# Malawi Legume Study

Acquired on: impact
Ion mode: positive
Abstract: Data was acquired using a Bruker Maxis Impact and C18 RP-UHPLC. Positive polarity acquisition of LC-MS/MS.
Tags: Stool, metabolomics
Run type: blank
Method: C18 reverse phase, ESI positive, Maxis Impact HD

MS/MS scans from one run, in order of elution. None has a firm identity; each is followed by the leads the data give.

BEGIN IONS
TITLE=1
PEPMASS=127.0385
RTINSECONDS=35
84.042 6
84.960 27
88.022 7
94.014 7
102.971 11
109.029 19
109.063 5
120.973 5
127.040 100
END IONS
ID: Tentative composition C6H7O3+.

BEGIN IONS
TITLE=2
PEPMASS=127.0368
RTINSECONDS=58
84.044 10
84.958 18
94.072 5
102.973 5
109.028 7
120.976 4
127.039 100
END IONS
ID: Reads as inorganic or metal-containing ion. (p = 0.80)

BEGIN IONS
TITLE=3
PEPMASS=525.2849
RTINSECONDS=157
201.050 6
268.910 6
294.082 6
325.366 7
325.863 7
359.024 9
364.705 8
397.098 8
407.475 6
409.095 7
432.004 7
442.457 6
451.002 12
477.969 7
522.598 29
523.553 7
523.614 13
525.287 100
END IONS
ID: Tentative composition C22H46NaO12+. This ion alone may not settle the call.

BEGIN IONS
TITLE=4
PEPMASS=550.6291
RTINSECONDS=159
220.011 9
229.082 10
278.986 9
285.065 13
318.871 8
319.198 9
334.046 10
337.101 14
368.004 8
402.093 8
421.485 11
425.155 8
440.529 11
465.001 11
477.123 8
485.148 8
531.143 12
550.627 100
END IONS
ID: Tentative composition C38H80N+.

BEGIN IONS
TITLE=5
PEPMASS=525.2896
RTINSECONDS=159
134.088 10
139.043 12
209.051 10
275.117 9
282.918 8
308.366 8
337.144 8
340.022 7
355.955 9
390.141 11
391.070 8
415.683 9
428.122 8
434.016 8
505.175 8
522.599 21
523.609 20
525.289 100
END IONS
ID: Tentative composition C22H46NaO12+. This ion alone may not settle the call.

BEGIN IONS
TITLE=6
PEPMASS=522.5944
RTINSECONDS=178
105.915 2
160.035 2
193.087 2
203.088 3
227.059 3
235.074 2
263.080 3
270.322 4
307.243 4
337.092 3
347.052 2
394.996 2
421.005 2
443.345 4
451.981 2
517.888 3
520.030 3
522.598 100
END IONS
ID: Tentative composition C36H76N+. This scan alone may not settle the call.

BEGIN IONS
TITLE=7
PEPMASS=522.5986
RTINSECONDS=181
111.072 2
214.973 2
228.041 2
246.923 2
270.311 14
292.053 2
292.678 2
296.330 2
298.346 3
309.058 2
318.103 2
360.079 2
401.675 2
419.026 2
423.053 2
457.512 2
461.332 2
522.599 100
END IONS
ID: Tentative composition C36H76N+.

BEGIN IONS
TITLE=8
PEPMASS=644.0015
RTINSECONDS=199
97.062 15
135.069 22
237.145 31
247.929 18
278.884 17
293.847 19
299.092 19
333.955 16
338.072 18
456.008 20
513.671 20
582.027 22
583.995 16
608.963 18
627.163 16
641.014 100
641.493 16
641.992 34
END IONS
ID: Mass differences fit H2O + NH3 to 608.963. No confident formula. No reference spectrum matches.

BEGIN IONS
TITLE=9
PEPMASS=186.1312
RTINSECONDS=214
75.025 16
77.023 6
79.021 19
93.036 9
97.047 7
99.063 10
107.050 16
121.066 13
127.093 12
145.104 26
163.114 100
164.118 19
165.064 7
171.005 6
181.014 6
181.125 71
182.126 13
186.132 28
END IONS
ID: No confident formula. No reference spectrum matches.

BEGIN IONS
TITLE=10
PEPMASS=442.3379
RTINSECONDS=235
117.092 56 C6H13O2+
137.098 10
175.119 16
175.130 18
233.181 21
251.185 11 C12H27O5+ (loss of C9H21NO3)
277.024 7
289.027 10
291.226 10
309.225 17 C15H33O6+ (loss of C6H15NO2)
368.266 9 C17H38NO7+ (loss of C4H10O)
371.067 8
382.895 12
391.977 9
418.451 8
425.310 100 C21H45O8+ (loss of NH3)
426.315 24
442.332 24
END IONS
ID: Tentative composition C21H48NO8+. This ion alone may not settle the call. (p = 0.72)

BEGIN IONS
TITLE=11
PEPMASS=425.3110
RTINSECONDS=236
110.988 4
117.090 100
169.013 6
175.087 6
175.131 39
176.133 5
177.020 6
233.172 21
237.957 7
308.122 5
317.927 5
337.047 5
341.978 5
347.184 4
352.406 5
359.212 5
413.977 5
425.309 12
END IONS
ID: Ion formula C21H45O8+; adduct and structure open. This scan alone may not settle the call.

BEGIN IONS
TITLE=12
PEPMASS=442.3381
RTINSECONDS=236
99.078 10
117.091 100 C6H13O2+
148.059 9
149.023 10
169.051 9
172.846 8
175.135 44
233.175 31 C12H25O4+
250.940 9
251.182 10
325.250 8
352.156 14
373.270 10
423.978 9
425.279 12
425.314 78 C21H45O8+ (loss of NH3)
426.313 57
442.332 28
END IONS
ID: Tentative composition C21H48NO8+. (p = 0.64)

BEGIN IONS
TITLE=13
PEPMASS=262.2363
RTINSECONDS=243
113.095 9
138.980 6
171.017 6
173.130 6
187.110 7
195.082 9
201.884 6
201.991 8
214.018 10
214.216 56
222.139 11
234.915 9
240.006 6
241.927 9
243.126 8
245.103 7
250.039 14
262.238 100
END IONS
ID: Tentative composition C14H32NO3+. This scan alone may not settle the call.

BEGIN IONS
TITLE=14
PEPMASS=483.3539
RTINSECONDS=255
117.091 100 C6H13O2+
118.093 26
133.089 8
135.102 14 C6H15O3+
175.132 62 C9H19O3+
176.137 9
205.033 8
217.776 7
227.214 7
233.175 45 C12H25O4+
291.223 8
318.007 8
367.268 11 C18H39O7+ (loss of C6H12O2)
425.323 15
431.686 9
457.091 7
463.275 8
469.995 8
END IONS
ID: [M+H]+ of C24H50O9, probably PPG (8), CC(O)COC(C)COC(C)COC(C)COC(C)COC(C)COC(C)COC(C)CO. (p = 0.83).
Structure candidates for C24H50O9 [M+H]+, most likely first: PPG (8), CC(O)COC(C)COC(C)COC(C)COC(C)COC(C)COC(C)COC(C)CO: 0.83 | CC(O)COC(C)COC(C)COC(C)COCC(C)OCC(C)OCC(C)OCC(C)O: 0.04 | something else: 0.13

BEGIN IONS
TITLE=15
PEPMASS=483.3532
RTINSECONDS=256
117.090 100 C6H13O2+
159.131 6
169.031 7
175.134 46 C9H19O3+
176.138 11
201.107 6
223.117 7 C9H19O6+
233.172 18
277.162 7
291.212 11
293.157 6
324.028 9
367.272 8
402.398 7
422.990 6
463.082 7
481.266 8
483.353 29 C24H51O9+ precursor
END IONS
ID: [M+H]+ of C24H50O9, probably PPG (8), CC(O)COC(C)COC(C)COC(C)COC(C)COC(C)COC(C)COC(C)CO. Likely class: Organooxygen compounds. (p = 0.83).
Structure candidates for C24H50O9 [M+H]+, most likely first: PPG (8), CC(O)COC(C)COC(C)COC(C)COC(C)COC(C)COC(C)COC(C)CO: 0.83 | CC(O)COC(C)COC(C)COC(C)COCC(C)OCC(C)OCC(C)OCC(C)O: 0.04 | something else: 0.13

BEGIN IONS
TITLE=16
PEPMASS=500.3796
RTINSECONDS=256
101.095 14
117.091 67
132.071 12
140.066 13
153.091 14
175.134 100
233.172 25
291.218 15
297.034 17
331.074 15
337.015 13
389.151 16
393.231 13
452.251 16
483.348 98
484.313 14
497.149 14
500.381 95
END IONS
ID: [M+NH4]+ of C24H50O9; a weak lead is PPG (8), CC(O)COC(C)COC(C)COC(C)COC(C)COC(C)COC(C)COC(C)CO or something close to it.

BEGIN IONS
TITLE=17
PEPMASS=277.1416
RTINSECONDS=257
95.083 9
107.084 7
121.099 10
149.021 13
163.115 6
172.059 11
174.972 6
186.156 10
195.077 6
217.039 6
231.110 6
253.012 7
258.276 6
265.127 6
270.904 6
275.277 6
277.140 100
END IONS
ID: Tentative composition C14H22NaO4+. This ion alone may not settle the call.

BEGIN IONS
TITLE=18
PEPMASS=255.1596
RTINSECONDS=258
100.109 8
109.100 11
135.089 15
135.113 15
139.072 20
149.135 8
150.130 8
151.149 13 C11H19+ (loss of C3H4O4)
162.049 8
167.142 17 C11H19O+ (loss of C3H4O3)
191.012 11
191.937 8
193.165 8
195.100 9
195.139 100 C12H19O2+ (loss of C2H4O2)
201.150 10 C11H21O3+ (loss of C3H2O)
203.091 9
231.086 7
END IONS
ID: Tentative composition C14H23O4+. (p = 0.83)

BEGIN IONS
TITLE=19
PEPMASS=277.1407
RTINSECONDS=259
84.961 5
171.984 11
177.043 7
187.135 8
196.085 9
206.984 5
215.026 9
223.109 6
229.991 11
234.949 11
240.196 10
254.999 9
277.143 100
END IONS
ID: Tentative composition C14H22NaO4+. This ion alone may not settle the call.

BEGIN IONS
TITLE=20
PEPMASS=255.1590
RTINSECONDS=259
83.085 5 C6H11+ (loss of C8H12O4)
109.103 7
110.074 9
134.047 7
135.116 6 C10H15+ (loss of C4H8O4)
137.095 5 C9H13O+ (loss of C5H10O3)
139.074 12 C8H11O2+ (loss of C6H12O2)
149.134 7
151.108 10
151.145 11
173.135 7
193.160 6 C13H21O+ (loss of CH2O3)
195.137 100 C12H19O2+ (loss of C2H4O2)
196.142 26
199.101 11
228.108 6
232.045 6
255.156 45
END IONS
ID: Tentative composition C14H23O4+. (p = 0.61)

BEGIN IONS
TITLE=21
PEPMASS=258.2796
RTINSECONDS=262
83.089 13
84.962 8
85.015 7
85.030 8
97.103 6
106.090 14
184.928 8
187.111 9
207.017 11
219.022 7
223.170 6
226.090 10
236.950 7
240.271 100 C16H34N+ (loss of H2O)
243.062 11
252.965 8
256.263 6
258.280 77 C16H36NO+ precursor
END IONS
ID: Likely formula C16H35NO ([M+H]+, ion C16H36NO+). (p = 0.86).
Structure candidates for C16H35NO [M+H]+, most likely first: 1-aminohexadecan-2-ol, CCCCCCCCCCCCCCC(O)CN: 0.28 | something else: 0.72

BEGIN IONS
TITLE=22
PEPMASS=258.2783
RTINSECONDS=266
97.102 15 C7H13+ (loss of C9H23NO)
109.095 6
122.018 6
127.116 7
132.963 8
133.002 7
162.920 7
175.135 8
183.022 8
198.102 6
215.058 7
223.142 6
240.208 7
240.229 12
240.270 77 C16H34N+ (loss of H2O)
241.274 12
256.263 6
258.280 100 C16H36NO+ precursor
END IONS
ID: Likely formula C16H35NO ([M+H]+, ion C16H36NO+). (p = 0.82).
Structure candidates for C16H35NO [M+H]+, most likely first: 1-aminohexadecan-2-ol, CCCCCCCCCCCCCCC(O)CN: 0.26 | something else: 0.74

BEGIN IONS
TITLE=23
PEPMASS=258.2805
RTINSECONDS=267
85.102 5 C6H13+ (loss of C10H23NO)
93.067 5
97.099 9
112.121 9
121.064 6
161.092 5
177.027 6
183.027 4
190.960 5
193.160 5
194.008 5
201.068 5
208.131 4
219.017 4
237.108 5
240.268 72 C16H34N+ (loss of H2O)
241.266 9
258.279 100 C16H36NO+ precursor
END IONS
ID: Tentative composition C16H36NO+. (p = 0.81).
Structure candidates for C16H35NO [M+H]+, most likely first: 1-aminohexadecan-2-ol, CCCCCCCCCCCCCCC(O)CN: 0.13 | 1-(tridecylamino)propan-2-ol, CCCCCCCCCCCCCNCC(C)O: 0.06 | something else: 0.81

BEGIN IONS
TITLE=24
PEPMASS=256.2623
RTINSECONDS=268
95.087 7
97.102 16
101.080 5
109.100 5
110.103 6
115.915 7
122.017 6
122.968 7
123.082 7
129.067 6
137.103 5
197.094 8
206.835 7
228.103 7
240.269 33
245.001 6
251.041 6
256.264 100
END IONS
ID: Tentative composition C16H34NO+. This scan alone may not settle the call.

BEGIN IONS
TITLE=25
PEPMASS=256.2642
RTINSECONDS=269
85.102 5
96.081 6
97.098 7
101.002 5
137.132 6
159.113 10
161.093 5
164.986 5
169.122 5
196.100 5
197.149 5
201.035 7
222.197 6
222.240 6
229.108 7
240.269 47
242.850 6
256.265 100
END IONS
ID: Tentative composition C16H34NO+.
